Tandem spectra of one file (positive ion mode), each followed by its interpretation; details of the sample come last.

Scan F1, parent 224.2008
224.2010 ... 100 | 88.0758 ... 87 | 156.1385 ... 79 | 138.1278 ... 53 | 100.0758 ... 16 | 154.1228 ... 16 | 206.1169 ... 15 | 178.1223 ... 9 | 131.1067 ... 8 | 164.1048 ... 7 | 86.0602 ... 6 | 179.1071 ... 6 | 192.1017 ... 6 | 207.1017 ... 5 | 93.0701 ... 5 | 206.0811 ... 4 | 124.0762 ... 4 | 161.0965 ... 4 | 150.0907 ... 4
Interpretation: C14H26NO+; most likely C14H25NO as [M+H]+. No structure assigned. Retention 4.5 min.
Peak formulas, by exact mass: 86.0602 = C4H8NO+; 88.0758 = C4H10NO+; 93.0701 = C7H9+; 100.0758 = C5H10NO+; 124.0762 = C7H10NO+; 138.1278 = C9H16N+ (loss of C5H10O); 154.1228 = C9H16NO+ (loss of C5H10); 156.1385 = C9H18NO+ (loss of C5H8); 224.2010 = C14H26NO+ (precursor)

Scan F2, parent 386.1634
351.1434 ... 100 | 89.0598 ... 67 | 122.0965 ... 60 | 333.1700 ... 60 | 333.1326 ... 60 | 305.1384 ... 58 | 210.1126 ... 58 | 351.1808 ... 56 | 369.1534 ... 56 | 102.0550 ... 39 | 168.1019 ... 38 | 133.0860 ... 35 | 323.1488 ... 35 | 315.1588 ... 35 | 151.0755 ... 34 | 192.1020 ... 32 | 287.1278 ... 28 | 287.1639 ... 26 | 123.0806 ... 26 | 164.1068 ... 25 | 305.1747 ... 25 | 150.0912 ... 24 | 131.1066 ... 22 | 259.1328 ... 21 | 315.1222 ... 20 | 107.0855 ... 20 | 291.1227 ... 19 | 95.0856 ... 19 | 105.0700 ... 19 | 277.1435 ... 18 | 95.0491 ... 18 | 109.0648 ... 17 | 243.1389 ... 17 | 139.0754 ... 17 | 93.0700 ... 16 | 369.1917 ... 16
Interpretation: By mass alone: 164.1068 C10H14NO+, 151.0755 C9H11O2+, 150.0912 C9H12NO+, 139.0754 C8H11O2+, 133.0860 C6H13O3+, 131.1066 C7H15O2+, 123.0806 C8H11O+, 122.0965 C8H12N+, 109.0648 C7H9O+, 107.0855 C8H11+, 105.0700 C8H9+, 102.0550 C4H8NO2+, 95.0856 C7H11+, 95.0491 C6H7O+, 93.0700 C7H9+, 89.0598 C4H9O2+. Possible markers: 133.0860 (polyethylene glycol unit), 89.0598 (polyethylene glycol unit). Retention 5.2 min.

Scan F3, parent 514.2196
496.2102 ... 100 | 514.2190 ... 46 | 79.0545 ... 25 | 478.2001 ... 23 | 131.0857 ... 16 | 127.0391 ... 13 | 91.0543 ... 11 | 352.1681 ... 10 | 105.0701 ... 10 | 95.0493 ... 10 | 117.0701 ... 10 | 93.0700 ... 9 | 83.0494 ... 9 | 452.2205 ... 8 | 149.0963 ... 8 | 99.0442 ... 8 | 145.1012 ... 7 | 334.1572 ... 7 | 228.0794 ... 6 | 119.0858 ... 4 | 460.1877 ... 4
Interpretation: Neutral losses: H2O to 496.2102. Formula candidates: C24H37NO9P+ (97% of fragment height); C26H37KNO7+ (100% of fragment height); C29H33NNaO6+ (97% of fragment height). The first would be C24H36NO9P as [M+H]+. If C24H37NO9P+: peaks explained: 496.2102 C24H35NO8P+, 478.2001 C24H33NO7P+, 460.1877 C24H31NO6P+, 452.2205 C23H35NO6P+, 352.1681 C18H27NO4P+, 334.1572 C18H25NO3P+, 228.0794 C10H15NO3P+, 149.0963 C10H13O+, 145.1012 C11H13+, 131.0857 C10H11+, 127.0391 C6H7O3+, 119.0858 C9H11+, 117.0701 C9H9+, 105.0701 C8H9+, 99.0442 C5H7O2+, 95.0493 C6H7O+, 93.0700 C7H9+, 91.0543 C7H7+, 83.0494 C5H7O+, 79.0545 C6H7+. Retention 5.0 min.

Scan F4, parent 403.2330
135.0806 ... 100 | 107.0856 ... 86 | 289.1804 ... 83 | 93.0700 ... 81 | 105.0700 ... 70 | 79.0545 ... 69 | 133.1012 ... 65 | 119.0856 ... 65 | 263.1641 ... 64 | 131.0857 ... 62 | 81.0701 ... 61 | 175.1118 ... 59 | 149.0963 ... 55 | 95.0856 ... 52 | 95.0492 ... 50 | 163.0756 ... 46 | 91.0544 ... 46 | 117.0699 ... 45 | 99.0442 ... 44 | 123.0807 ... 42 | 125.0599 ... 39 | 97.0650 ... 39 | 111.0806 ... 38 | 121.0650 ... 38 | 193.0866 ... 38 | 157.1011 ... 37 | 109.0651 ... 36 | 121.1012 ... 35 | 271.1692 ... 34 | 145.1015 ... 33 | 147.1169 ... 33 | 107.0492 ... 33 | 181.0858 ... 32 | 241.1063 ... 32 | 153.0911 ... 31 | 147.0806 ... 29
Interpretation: Formula candidates: C20H35O8+ (95% of fragment height). The first would be C20H34O8 as [M+H]+. If C20H35O8+: main product ions: 289.1804 C18H25O3+, 271.1692 C18H23O2+, 241.1063 C12H17O5+, 193.0866 C11H13O3+, 181.0858 C10H13O3+, 175.1118 C12H15O+, 163.0756 C10H11O2+, 157.1011 C12H13+, 153.0911 C9H13O2+, 149.0963 C10H13O+, 147.1169 C11H15+, 147.0806 C10H11O+, 145.1015 C11H13+, 135.0806 C9H11O+, 133.1012 C10H13+, 131.0857 C10H11+, 125.0599 C7H9O2+, 123.0807 C8H11O+, 121.0650 C8H9O+, 119.0856 C9H11+, 117.0699 C9H9+, 111.0806 C7H11O+, 109.0651 C7H9O+, 107.0856 C8H11+, 107.0492 C7H7O+, 105.0700 C8H9+, 99.0442 C5H7O2+, 97.0650 C6H9O+, 95.0856 C7H11+, 95.0492 C6H7O+, 93.0700 C7H9+, 91.0544 C7H7+, 81.0701 C6H9+, 79.0545 C6H7+. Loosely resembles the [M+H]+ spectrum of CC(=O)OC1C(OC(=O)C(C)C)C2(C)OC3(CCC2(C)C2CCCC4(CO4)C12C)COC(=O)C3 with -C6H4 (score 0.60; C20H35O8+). Retention 4.7 min.

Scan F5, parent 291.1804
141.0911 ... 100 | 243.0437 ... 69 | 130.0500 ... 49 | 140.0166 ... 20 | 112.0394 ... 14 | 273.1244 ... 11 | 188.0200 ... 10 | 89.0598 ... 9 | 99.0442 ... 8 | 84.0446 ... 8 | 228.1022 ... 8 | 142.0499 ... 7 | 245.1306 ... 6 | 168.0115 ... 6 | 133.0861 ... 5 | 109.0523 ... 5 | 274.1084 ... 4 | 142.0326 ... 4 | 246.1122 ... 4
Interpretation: Tentative composition C14H27O6+. This ion alone may not settle the call. Some main peaks are unassigned, so the spectrum may be mixed. Retention 5.0 min.

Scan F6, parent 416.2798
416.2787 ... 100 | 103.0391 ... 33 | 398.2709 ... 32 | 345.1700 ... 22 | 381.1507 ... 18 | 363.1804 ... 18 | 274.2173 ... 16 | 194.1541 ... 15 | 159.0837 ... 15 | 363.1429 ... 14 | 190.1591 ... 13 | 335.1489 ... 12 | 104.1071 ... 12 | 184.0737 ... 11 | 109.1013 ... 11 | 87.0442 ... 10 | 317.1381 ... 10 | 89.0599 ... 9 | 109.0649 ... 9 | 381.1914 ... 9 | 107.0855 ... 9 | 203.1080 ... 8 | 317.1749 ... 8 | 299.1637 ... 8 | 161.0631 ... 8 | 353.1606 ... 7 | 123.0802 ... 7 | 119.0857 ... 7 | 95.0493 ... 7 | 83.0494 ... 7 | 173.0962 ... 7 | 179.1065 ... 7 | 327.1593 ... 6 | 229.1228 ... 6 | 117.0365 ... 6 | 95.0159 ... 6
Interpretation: By mass alone: 123.0802 C8H11O+, 119.0857 C9H11+, 109.1013 C8H13+, 109.0649 C7H9O+, 107.0855 C8H11+, 104.1071 C5H14NO+, 103.0391 C4H7O3+, 95.0493 C6H7O+, 89.0599 C4H9O2+, 87.0442 C4H7O2+, 83.0494 C5H7O+. Possible markers: 104.1071 (choline), 89.0599 (polyethylene glycol unit). Retention 5.1 min.

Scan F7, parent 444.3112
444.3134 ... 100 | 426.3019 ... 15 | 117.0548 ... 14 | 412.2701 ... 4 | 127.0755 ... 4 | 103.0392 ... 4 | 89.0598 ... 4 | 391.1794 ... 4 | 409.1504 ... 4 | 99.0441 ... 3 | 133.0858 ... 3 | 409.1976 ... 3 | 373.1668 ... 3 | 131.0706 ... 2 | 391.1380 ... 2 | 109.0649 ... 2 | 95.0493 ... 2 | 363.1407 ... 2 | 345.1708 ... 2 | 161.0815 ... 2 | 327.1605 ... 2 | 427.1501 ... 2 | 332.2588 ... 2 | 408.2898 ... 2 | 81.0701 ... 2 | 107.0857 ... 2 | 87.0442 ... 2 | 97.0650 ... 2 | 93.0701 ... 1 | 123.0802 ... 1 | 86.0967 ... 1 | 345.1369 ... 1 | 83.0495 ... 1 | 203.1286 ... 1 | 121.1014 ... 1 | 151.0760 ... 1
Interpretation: Tentative composition C27H42NO4+. Retention 4.8 min.
Peak formulas, by exact mass: 81.0701 = C6H9+; 83.0495 = C5H7O+; 86.0967 = C5H12N+; 87.0442 = C4H7O2+; 93.0701 = C7H9+; 95.0493 = C6H7O+; 97.0650 = C6H9O+; 99.0441 = C5H7O2+; 103.0392 = C4H7O3+; 107.0857 = C8H11+; 109.0649 = C7H9O+; 117.0548 = C5H9O3+; 123.0802 = C8H11O+; 127.0755 = C7H11O2+; 131.0706 = C6H11O3+; 151.0760 = C9H11O2+; 161.0815 = C7H13O4+; 203.1286 = C10H19O4+; 332.2588 = C21H34NO2+; 408.2898 = C27H38NO2+ (loss of 2 H2O); 426.3019 = C27H40NO3+ (loss of H2O); 444.3134 = C27H42NO4+ (precursor)

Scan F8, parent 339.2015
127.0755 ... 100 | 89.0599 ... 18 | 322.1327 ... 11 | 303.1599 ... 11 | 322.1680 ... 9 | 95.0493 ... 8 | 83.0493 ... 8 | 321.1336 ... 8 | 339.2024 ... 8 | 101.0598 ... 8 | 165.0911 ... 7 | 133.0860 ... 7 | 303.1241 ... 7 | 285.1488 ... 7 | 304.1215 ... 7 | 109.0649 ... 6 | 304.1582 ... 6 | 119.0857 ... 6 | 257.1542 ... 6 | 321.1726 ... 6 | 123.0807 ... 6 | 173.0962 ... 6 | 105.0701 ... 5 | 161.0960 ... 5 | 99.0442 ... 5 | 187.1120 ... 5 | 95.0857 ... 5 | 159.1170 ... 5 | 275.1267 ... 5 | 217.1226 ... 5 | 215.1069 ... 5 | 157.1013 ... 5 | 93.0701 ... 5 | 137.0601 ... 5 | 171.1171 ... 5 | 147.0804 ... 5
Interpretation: Tentative composition C15H31O8+. Retention 4.4 min.
Peak formulas, by exact mass: 83.0493 = C5H7O+; 89.0599 = C4H9O2+; 93.0701 = C7H9+; 95.0493 = C6H7O+; 95.0857 = C7H11+; 99.0442 = C5H7O2+; 101.0598 = C5H9O2+; 105.0701 = C8H9+; 109.0649 = C7H9O+; 119.0857 = C9H11+; 123.0807 = C8H11O+; 127.0755 = C7H11O2+; 133.0860 = C6H13O3+; 137.0601 = C8H9O2+; 147.0804 = C10H11O+; 157.1013 = C12H13+; 159.1170 = C12H15+; 161.0960 = C11H13O+; 165.0911 = C10H13O2+; 171.1171 = C13H15+; 173.0962 = C12H13O+; 339.2024 = C15H31O8+ (precursor)
Structure candidates for C15H30O8 [M+H]+, most likely first: CC1(C)OC(COCCOCCO)C(COCCOCCO)O1: 0.37; not listed: 0.63

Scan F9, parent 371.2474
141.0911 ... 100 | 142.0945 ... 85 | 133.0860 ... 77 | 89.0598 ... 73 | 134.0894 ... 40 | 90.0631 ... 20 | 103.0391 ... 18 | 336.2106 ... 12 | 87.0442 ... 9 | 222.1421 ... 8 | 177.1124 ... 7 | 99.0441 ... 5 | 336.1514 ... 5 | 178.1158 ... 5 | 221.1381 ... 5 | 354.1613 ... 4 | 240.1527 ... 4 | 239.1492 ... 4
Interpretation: C16H36NO8+; most likely C16H32O8 as [M+NH4]+. No structure assigned. What was isolated is the M+1 isotope of that ion. Retention 4.8 min.

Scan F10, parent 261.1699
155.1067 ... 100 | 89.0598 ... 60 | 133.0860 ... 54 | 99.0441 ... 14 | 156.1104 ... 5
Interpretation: C13H25O5+; most likely C13H24O5 as [M+H]+. No structure assigned. Retention 5.2 min.
Peak formulas, by exact mass: 89.0598 = C4H9O2+; 99.0441 = C5H7O2+; 133.0860 = C6H13O3+; 155.1067 = C9H15O2+

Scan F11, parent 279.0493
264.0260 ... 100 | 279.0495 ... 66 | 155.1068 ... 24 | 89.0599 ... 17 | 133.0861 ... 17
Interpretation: By mass alone: 89.0599 C4H9O2+. Possible markers: 89.0599 (polyethylene glycol unit). Formula candidates: C13H11O7+ (49% of fragment height). Retention 5.1 min.

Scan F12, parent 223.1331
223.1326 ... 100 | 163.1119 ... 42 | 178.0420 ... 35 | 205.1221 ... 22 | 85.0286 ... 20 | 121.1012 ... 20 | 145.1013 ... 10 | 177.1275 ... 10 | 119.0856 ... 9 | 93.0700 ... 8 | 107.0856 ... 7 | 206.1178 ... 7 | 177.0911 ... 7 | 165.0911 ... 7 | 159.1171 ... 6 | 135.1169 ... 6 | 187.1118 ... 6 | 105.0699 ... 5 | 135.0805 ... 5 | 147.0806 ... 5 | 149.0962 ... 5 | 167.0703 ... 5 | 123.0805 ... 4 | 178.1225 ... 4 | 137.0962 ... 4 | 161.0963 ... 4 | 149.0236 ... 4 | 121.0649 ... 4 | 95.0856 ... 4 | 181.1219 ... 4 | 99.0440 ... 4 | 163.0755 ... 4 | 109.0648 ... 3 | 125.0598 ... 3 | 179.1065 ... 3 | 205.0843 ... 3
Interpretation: C13H19O3+; most likely C13H18O3 as [M+H]+. No structure assigned. Retention 4.7 min.
Peak formulas, by exact mass: 85.0286 = C4H5O2+; 93.0700 = C7H9+; 95.0856 = C7H11+; 99.0440 = C5H7O2+; 105.0699 = C8H9+; 107.0856 = C8H11+; 109.0648 = C7H9O+; 119.0856 = C9H11+; 121.0649 = C8H9O+; 123.0805 = C8H11O+; 125.0598 = C7H9O2+ (loss of C6H10O); 135.0805 = C9H11O+ (loss of C4H8O2); 135.1169 = C10H15+ (loss of C3H4O3); 137.0962 = C9H13O+ (loss of C4H6O2); 145.1013 = C11H13+ (loss of C2H6O3); 147.0806 = C10H11O+ (loss of C3H8O2); 149.0962 = C10H13O+ (loss of C3H6O2); 159.1171 = C12H15+ (loss of CH2O2 + H2O); 161.0963 = C11H13O+ (loss of C2H6O2); 163.0755 = C10H11O2+ (loss of C3H8O); 163.1119 = C11H15O+ (loss of C2H4O2); 165.0911 = C10H13O2+ (loss of C3H6O); 167.0703 = C9H11O3+ (loss of C4H8); 177.0911 = C11H13O2+ (loss of C2H6O); 177.1275 = C12H17O+ (loss of CH2O2); 179.1065 = C11H15O2+ (loss of C2H4O); 181.1219 = C11H17O2+ (loss of C2H2O); 187.1118 = C13H15O+ (loss of 2 H2O); 205.1221 = C13H17O2+ (loss of H2O); 223.1326 = C13H19O3+ (precursor)

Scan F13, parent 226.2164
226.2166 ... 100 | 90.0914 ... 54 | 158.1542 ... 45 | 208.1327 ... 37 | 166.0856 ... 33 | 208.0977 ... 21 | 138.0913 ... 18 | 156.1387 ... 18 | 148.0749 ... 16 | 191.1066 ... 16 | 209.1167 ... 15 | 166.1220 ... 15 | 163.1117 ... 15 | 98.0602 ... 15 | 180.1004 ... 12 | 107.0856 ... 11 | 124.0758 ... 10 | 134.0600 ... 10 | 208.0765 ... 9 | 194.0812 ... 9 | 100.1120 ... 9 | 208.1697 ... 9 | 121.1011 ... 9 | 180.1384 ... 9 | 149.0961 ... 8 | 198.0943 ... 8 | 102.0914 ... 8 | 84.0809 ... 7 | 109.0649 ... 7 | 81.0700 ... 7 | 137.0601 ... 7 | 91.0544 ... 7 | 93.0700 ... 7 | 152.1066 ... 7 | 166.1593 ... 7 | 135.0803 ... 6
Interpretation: The ion is C14H28NO+. A better scan would help confirm this. Retention 4.5 min.

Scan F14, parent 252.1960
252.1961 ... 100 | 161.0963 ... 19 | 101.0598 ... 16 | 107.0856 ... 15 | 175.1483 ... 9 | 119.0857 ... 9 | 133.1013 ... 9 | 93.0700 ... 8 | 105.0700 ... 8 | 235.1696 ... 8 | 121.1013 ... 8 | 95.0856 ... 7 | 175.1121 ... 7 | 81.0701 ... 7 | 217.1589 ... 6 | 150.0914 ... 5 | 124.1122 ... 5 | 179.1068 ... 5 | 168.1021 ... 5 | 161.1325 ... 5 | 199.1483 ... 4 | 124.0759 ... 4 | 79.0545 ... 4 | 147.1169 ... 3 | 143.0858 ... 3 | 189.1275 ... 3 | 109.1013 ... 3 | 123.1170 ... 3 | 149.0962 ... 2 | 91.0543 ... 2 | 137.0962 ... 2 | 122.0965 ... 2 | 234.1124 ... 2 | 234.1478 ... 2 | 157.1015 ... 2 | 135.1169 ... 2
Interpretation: The ion is C15H26NO2+. Retention 5.0 min.
Peak formulas, by exact mass: 79.0545 = C6H7+; 81.0701 = C6H9+; 91.0543 = C7H7+; 93.0700 = C7H9+; 95.0856 = C7H11+; 101.0598 = C5H9O2+; 105.0700 = C8H9+; 107.0856 = C8H11+; 109.1013 = C8H13+; 119.0857 = C9H11+; 122.0965 = C8H12N+; 123.1170 = C9H15+; 124.0759 = C7H10NO+; 124.1122 = C8H14N+; 133.1013 = C10H13+; 135.1169 = C10H15+; 137.0962 = C9H13O+; 147.1169 = C11H15+; 149.0962 = C10H13O+; 150.0914 = C9H12NO+; 157.1015 = C12H13+ (loss of C3H13NO2); 161.1325 = C12H17+ (loss of C3H9NO2); 168.1021 = C9H14NO2+ (loss of C6H12); 175.1121 = C12H15O+ (loss of C3H11NO); 175.1483 = C13H19+ (loss of C2H7NO2); 179.1068 = C11H15O2+ (loss of C4H11N); 189.1275 = C13H17O+ (loss of C2H9NO); 199.1483 = C15H19+ (loss of 2 H2O + NH3); 217.1589 = C15H21O+ (loss of H2O + NH3); 235.1696 = C15H23O2+ (loss of NH3); 252.1961 = C15H26NO2+ (precursor)

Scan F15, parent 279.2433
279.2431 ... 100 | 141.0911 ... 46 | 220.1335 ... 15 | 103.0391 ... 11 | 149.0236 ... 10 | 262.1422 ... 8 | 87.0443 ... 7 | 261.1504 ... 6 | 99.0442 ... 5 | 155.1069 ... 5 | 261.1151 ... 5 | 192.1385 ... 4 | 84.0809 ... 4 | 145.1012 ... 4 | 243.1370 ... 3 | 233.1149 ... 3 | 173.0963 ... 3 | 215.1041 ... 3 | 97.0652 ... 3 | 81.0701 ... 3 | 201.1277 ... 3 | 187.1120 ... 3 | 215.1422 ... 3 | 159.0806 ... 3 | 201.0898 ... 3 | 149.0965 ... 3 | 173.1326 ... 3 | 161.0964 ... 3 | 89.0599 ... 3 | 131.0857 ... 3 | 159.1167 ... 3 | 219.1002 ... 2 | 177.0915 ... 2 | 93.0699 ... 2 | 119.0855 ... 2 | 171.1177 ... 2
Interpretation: By mass alone: 149.0965 C10H13O+, 119.0855 C9H11+, 97.0652 C6H9O+, 93.0699 C7H9+, 84.0809 C5H10N+, 81.0701 C6H9+. Retention 4.9 min.

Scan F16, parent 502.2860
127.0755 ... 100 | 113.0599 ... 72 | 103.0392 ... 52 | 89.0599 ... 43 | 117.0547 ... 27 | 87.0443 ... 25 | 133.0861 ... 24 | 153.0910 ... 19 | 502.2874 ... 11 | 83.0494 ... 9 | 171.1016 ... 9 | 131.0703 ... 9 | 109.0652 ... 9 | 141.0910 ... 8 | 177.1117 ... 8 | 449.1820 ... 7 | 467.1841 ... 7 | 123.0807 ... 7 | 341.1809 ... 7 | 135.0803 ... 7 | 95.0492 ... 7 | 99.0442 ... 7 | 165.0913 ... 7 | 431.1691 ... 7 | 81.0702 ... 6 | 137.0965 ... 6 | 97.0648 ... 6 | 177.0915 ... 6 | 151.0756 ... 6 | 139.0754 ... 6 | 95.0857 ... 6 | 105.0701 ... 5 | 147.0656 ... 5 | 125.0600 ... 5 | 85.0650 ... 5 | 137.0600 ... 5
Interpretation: Tentative composition C21H44NO12+. Retention 5.2 min.
Peak formulas, by exact mass: 81.0702 = C6H9+; 83.0494 = C5H7O+; 85.0650 = C5H9O+; 87.0443 = C4H7O2+; 89.0599 = C4H9O2+; 95.0492 = C6H7O+; 95.0857 = C7H11+; 97.0648 = C6H9O+; 99.0442 = C5H7O2+; 103.0392 = C4H7O3+; 105.0701 = C8H9+; 109.0652 = C7H9O+; 113.0599 = C6H9O2+; 117.0547 = C5H9O3+; 123.0807 = C8H11O+; 125.0600 = C7H9O2+; 127.0755 = C7H11O2+; 131.0703 = C6H11O3+; 133.0861 = C6H13O3+; 135.0803 = C9H11O+; 137.0600 = C8H9O2+; 137.0965 = C9H13O+; 139.0754 = C8H11O2+; 141.0910 = C8H13O2+; 147.0656 = C6H11O4+; 151.0756 = C9H11O2+; 153.0910 = C9H13O2+; 165.0913 = C10H13O2+; 171.1016 = C9H15O3+; 177.0915 = C11H13O2+; 177.1117 = C8H17O4+; 341.1809 = C14H29O9+; 502.2874 = C21H44NO12+ (precursor)
Structure candidates for C21H40O12 [M+NH4]+, most likely first: COCC(OC)C(OC1OC(COC)C(OC)C(OC)C1OC)C(OC)C(OC)C(=O)OC: 0.13; COCC1OC(OCC(OC)C(OC)C(OC)C(OC)C(=O)OC)C(OC)C(OC)C1OC: 0.07; not listed: 0.80

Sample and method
Source given for the study: Ocean Environmental Samples
Instrument: Q Exactive
Sample: method: Q Exactive
Title: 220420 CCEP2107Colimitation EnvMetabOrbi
